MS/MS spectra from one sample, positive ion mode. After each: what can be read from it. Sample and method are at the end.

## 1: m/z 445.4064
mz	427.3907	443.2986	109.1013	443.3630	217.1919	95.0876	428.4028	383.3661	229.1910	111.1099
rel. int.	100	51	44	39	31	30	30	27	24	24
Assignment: Best ion formula, uncertain: C30H53O2+. A better scan would help confirm this. Much of the strong signal is not assigned to this ion. tR 8.7 min.

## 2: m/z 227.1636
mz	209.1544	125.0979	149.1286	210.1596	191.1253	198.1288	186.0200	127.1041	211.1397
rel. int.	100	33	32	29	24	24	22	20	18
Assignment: Likely formula C13H22O3 ([M+H]+, ion C13H23O3+). tR 9.1 min.

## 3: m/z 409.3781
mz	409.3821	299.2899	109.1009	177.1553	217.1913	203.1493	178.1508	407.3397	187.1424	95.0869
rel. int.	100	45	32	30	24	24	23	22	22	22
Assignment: Low-mass fragments fit 95.0869 C7H11+. tR 9.1 min.

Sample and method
Source given for the study: environmental samples
MS platform: maXis
Method: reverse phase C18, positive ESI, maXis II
Treatment: cadaver decomposition
Material: soil swab near human cadaver
Setting: temperate forest facility
Data set: Postmortem interval prediction using metabolomics - Soil samples during body decomposition
MassIVE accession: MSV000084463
